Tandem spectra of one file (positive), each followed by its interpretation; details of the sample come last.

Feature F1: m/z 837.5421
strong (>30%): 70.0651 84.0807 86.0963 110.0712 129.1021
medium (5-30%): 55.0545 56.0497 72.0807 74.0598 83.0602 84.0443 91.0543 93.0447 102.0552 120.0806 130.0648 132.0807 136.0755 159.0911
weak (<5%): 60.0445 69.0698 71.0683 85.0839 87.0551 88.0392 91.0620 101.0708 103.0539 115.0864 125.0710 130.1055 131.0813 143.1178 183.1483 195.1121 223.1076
Ion formula probably C41H73N8O10+. This ion alone may not settle the call. RT 5.0 min.
Peak assignments: 159.0911 C10H11N2+; 132.0807 C9H10N+; 131.0813 C5H11N2O2+; 130.0648 C9H8N+; 110.0712 C5H8N3+; 102.0552 C4H8NO2+; 101.0708 C4H9N2O+; 93.0447 C5H5N2+; 91.0543 C7H7+; 87.0551 C3H7N2O+; 86.0963 C5H12N+; 84.0807 C5H10N+; 84.0443 C4H6NO+; 83.0602 C4H7N2+; 74.0598 C3H8NO+; 72.0807 C4H10N+; 70.0651 C4H8N+; 60.0445 C2H6NO+; 56.0497 C3H6N+; 55.0545 C4H7+

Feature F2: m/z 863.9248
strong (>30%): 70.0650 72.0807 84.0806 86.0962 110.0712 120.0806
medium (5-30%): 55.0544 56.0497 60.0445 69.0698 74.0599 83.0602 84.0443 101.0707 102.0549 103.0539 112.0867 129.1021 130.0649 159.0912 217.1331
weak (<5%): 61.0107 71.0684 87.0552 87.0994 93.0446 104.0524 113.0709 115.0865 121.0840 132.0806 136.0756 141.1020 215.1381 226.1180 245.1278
Small ions: 159.0912 C10H11N2+, 130.0649 C9H8N+, 112.0867 C5H10N3+, 110.0712 C5H8N3+, 103.0539 C8H7+, 102.0549 C4H8NO2+, 101.0707 C4H9N2O+, 86.0962 C5H12N+, 84.0806 C5H10N+, 84.0443 C4H6NO+, 83.0602 C4H7N2+, 74.0599 C3H8NO+, 72.0807 C4H10N+, 70.0650 C4H8N+, 69.0698 C5H9+, 60.0445 C2H6NO+, 56.0497 C3H6N+, 55.0544 C4H7+. Formula: undetermined. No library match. RT 4.9 min.

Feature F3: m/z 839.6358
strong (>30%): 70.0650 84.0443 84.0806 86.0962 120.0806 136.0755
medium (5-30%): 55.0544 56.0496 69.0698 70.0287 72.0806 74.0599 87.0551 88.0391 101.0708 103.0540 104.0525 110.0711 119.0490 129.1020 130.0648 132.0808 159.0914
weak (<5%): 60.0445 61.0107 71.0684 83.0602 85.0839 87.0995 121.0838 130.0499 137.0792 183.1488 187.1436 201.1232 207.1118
Small ions: 159.0914 C10H11N2+, 132.0808 C9H10N+, 130.0648 C9H8N+, 110.0711 C5H8N3+, 103.0540 C8H7+, 101.0708 C4H9N2O+, 88.0391 C3H6NO2+, 87.0551 C3H7N2O+, 86.0962 C5H12N+, 84.0806 C5H10N+, 84.0443 C4H6NO+, 74.0599 C3H8NO+, 72.0806 C4H10N+, 70.0650 C4H8N+, 70.0287 C3H4NO+, 69.0698 C5H9+, 56.0496 C3H6N+, 55.0544 C4H7+. Formula: undetermined. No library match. RT 5.0 min.

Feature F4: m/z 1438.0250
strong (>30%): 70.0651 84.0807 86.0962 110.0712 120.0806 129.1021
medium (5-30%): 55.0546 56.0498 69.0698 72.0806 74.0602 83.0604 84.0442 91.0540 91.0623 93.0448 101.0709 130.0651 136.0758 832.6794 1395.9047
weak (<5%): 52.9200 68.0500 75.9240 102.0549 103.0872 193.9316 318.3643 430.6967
Small ions: 130.0651 C9H8N+, 110.0712 C5H8N3+, 101.0709 C4H9N2O+, 93.0448 C5H5N2+, 91.0540 C7H7+, 86.0962 C5H12N+, 84.0807 C5H10N+, 84.0442 C4H6NO+, 83.0604 C4H7N2+, 74.0602 C3H8NO+, 72.0806 C4H10N+, 70.0651 C4H8N+, 69.0698 C5H9+, 56.0498 C3H6N+, 55.0546 C4H7+. Formula: undetermined. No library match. RT 4.9 min.

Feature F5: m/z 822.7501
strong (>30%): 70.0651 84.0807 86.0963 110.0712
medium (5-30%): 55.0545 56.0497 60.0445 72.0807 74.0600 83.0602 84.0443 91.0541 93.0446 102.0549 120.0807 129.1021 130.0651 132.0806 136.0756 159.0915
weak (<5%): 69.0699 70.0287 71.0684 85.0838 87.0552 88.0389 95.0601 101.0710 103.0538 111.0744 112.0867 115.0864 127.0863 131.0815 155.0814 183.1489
Small ions: 159.0915 C10H11N2+, 132.0806 C9H10N+, 130.0651 C9H8N+, 110.0712 C5H8N3+, 102.0549 C4H8NO2+, 93.0446 C5H5N2+, 91.0541 C7H7+, 86.0963 C5H12N+, 84.0807 C5H10N+, 84.0443 C4H6NO+, 83.0602 C4H7N2+, 74.0600 C3H8NO+, 72.0807 C4H10N+, 70.0651 C4H8N+, 60.0445 C2H6NO+, 56.0497 C3H6N+, 55.0545 C4H7+. Formula: undetermined. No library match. RT 4.9 min.

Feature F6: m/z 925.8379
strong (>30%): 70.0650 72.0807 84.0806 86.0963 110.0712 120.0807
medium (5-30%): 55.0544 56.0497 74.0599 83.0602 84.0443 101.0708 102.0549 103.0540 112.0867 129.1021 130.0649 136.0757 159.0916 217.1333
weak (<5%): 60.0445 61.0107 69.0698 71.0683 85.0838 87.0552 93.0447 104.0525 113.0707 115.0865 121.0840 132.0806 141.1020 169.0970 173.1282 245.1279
Small ions: 159.0916 C10H11N2+, 130.0649 C9H8N+, 112.0867 C5H10N3+, 110.0712 C5H8N3+, 103.0540 C8H7+, 102.0549 C4H8NO2+, 101.0708 C4H9N2O+, 86.0963 C5H12N+, 84.0806 C5H10N+, 84.0443 C4H6NO+, 83.0602 C4H7N2+, 74.0599 C3H8NO+, 72.0807 C4H10N+, 70.0650 C4H8N+, 56.0497 C3H6N+, 55.0544 C4H7+. Formula: undetermined. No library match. RT 5.0 min.

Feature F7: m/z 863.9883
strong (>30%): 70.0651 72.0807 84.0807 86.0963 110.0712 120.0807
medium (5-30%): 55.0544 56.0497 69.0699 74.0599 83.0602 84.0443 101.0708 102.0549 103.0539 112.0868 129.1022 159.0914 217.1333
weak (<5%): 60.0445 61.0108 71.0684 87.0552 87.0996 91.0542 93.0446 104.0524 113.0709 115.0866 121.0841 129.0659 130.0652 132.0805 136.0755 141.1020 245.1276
Small ions: 159.0914 C10H11N2+, 112.0868 C5H10N3+, 110.0712 C5H8N3+, 103.0539 C8H7+, 102.0549 C4H8NO2+, 101.0708 C4H9N2O+, 86.0963 C5H12N+, 84.0807 C5H10N+, 84.0443 C4H6NO+, 83.0602 C4H7N2+, 74.0599 C3H8NO+, 72.0807 C4H10N+, 70.0651 C4H8N+, 69.0699 C5H9+, 56.0497 C3H6N+, 55.0544 C4H7+. Formula: undetermined. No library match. RT 5.0 min.

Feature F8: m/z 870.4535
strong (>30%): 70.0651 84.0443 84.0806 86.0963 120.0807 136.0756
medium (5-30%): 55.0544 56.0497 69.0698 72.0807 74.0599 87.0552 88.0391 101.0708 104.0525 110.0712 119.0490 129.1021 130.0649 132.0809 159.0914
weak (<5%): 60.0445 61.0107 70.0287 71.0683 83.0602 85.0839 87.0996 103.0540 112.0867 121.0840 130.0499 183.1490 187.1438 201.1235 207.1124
Small ions: 159.0914 C10H11N2+, 132.0809 C9H10N+, 130.0649 C9H8N+, 110.0712 C5H8N3+, 101.0708 C4H9N2O+, 88.0391 C3H6NO2+, 87.0552 C3H7N2O+, 86.0963 C5H12N+, 84.0806 C5H10N+, 84.0443 C4H6NO+, 74.0599 C3H8NO+, 72.0807 C4H10N+, 70.0651 C4H8N+, 69.0698 C5H9+, 56.0497 C3H6N+, 55.0544 C4H7+. Formula: undetermined. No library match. RT 5.0 min.

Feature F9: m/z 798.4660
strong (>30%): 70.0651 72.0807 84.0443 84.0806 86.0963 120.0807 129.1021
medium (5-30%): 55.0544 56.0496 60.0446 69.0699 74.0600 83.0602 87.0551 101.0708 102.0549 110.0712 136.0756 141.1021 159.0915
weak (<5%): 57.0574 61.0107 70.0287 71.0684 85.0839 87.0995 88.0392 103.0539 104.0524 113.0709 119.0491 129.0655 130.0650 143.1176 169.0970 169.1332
Small ions: 159.0915 C10H11N2+, 141.1021 C7H13N2O+, 110.0712 C5H8N3+, 102.0549 C4H8NO2+, 101.0708 C4H9N2O+, 87.0551 C3H7N2O+, 86.0963 C5H12N+, 84.0806 C5H10N+, 84.0443 C4H6NO+, 83.0602 C4H7N2+, 74.0600 C3H8NO+, 72.0807 C4H10N+, 70.0651 C4H8N+, 69.0699 C5H9+, 60.0446 C2H6NO+, 56.0496 C3H6N+, 55.0544 C4H7+. Formula: undetermined. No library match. RT 4.9 min.

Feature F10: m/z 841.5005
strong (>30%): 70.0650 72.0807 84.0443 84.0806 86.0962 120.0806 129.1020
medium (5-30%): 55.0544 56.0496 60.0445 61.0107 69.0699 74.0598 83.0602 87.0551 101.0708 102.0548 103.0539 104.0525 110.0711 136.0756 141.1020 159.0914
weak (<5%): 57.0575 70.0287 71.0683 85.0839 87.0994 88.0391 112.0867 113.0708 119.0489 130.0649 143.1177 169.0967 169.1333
Small ions: 159.0914 C10H11N2+, 141.1020 C7H13N2O+, 110.0711 C5H8N3+, 103.0539 C8H7+, 102.0548 C4H8NO2+, 101.0708 C4H9N2O+, 87.0551 C3H7N2O+, 86.0962 C5H12N+, 84.0806 C5H10N+, 84.0443 C4H6NO+, 83.0602 C4H7N2+, 74.0598 C3H8NO+, 72.0807 C4H10N+, 70.0650 C4H8N+, 69.0699 C5H9+, 60.0445 C2H6NO+, 56.0496 C3H6N+, 55.0544 C4H7+. Formula: undetermined. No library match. RT 4.9 min.

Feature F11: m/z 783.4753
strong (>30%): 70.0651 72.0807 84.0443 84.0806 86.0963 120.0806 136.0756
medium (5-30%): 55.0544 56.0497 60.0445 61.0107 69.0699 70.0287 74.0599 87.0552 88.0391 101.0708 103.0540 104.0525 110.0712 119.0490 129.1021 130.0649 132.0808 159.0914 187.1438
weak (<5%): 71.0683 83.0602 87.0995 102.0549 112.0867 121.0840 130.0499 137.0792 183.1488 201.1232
Small ions: 159.0914 C10H11N2+, 132.0808 C9H10N+, 130.0649 C9H8N+, 110.0712 C5H8N3+, 103.0540 C8H7+, 101.0708 C4H9N2O+, 88.0391 C3H6NO2+, 87.0552 C3H7N2O+, 86.0963 C5H12N+, 84.0806 C5H10N+, 84.0443 C4H6NO+, 74.0599 C3H8NO+, 72.0807 C4H10N+, 70.0651 C4H8N+, 70.0287 C3H4NO+, 69.0699 C5H9+, 60.0445 C2H6NO+, 56.0497 C3H6N+, 55.0544 C4H7+. Formula: undetermined. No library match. RT 5.0 min.

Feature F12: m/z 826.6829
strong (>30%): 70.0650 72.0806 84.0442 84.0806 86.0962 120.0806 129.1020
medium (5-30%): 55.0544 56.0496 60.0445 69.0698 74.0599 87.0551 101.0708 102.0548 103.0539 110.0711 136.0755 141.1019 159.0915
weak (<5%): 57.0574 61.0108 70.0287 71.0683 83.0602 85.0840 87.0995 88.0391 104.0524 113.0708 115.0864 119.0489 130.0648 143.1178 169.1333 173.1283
Small ions: 159.0915 C10H11N2+, 141.1019 C7H13N2O+, 110.0711 C5H8N3+, 103.0539 C8H7+, 102.0548 C4H8NO2+, 101.0708 C4H9N2O+, 87.0551 C3H7N2O+, 86.0962 C5H12N+, 84.0806 C5H10N+, 84.0442 C4H6NO+, 74.0599 C3H8NO+, 72.0806 C4H10N+, 70.0650 C4H8N+, 69.0698 C5H9+, 60.0445 C2H6NO+, 56.0496 C3H6N+, 55.0544 C4H7+. Formula: undetermined. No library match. RT 4.9 min.

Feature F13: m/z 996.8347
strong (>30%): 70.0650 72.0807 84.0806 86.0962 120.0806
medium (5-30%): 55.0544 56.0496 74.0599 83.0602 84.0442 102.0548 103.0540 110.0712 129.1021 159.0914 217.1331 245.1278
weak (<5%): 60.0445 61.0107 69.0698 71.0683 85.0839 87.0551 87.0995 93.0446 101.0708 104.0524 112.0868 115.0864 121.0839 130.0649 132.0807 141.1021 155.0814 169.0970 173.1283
Small ions: 159.0914 C10H11N2+, 110.0712 C5H8N3+, 103.0540 C8H7+, 102.0548 C4H8NO2+, 86.0962 C5H12N+, 84.0806 C5H10N+, 84.0442 C4H6NO+, 83.0602 C4H7N2+, 74.0599 C3H8NO+, 72.0807 C4H10N+, 70.0650 C4H8N+, 56.0496 C3H6N+, 55.0544 C4H7+. Formula: undetermined. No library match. RT 4.9 min.

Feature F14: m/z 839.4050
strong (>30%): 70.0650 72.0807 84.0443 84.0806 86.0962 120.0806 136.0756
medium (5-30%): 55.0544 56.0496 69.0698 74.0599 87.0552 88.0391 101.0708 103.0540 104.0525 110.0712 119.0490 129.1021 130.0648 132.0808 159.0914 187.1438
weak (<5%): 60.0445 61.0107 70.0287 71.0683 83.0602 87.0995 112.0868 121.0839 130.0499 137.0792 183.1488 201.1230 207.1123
Small ions: 159.0914 C10H11N2+, 132.0808 C9H10N+, 130.0648 C9H8N+, 110.0712 C5H8N3+, 103.0540 C8H7+, 101.0708 C4H9N2O+, 88.0391 C3H6NO2+, 87.0552 C3H7N2O+, 86.0962 C5H12N+, 84.0806 C5H10N+, 84.0443 C4H6NO+, 74.0599 C3H8NO+, 72.0807 C4H10N+, 70.0650 C4H8N+, 69.0698 C5H9+, 56.0496 C3H6N+, 55.0544 C4H7+. Formula: undetermined. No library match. RT 5.0 min.

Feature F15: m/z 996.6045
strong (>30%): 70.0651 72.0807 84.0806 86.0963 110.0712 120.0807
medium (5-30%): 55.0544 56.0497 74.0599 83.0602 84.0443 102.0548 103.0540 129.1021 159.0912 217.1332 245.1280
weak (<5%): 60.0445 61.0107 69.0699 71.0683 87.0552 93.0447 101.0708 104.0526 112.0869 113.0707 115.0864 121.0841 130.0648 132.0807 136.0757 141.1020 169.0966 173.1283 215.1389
Small ions: 159.0912 C10H11N2+, 110.0712 C5H8N3+, 103.0540 C8H7+, 102.0548 C4H8NO2+, 86.0963 C5H12N+, 84.0806 C5H10N+, 84.0443 C4H6NO+, 83.0602 C4H7N2+, 74.0599 C3H8NO+, 72.0807 C4H10N+, 70.0651 C4H8N+, 56.0497 C3H6N+, 55.0544 C4H7+. Formula: undetermined. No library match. RT 4.9 min.

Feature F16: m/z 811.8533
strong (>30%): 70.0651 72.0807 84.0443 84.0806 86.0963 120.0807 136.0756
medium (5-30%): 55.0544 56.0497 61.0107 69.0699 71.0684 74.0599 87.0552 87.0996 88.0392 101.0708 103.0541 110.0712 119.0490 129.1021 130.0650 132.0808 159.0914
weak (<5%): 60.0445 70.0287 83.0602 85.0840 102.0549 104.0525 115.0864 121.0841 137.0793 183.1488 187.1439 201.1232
Small ions: 159.0914 C10H11N2+, 132.0808 C9H10N+, 130.0650 C9H8N+, 110.0712 C5H8N3+, 103.0541 C8H7+, 101.0708 C4H9N2O+, 88.0392 C3H6NO2+, 87.0552 C3H7N2O+, 86.0963 C5H12N+, 84.0806 C5H10N+, 84.0443 C4H6NO+, 74.0599 C3H8NO+, 72.0807 C4H10N+, 70.0651 C4H8N+, 69.0699 C5H9+, 56.0497 C3H6N+, 55.0544 C4H7+. Formula: undetermined. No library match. RT 5.0 min.

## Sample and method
Sample origin: Mus musculus
MS platform: Q Exactive
Extract: 70% methanol
Material: liver
Data set: BAAT knockout mouse metabolome
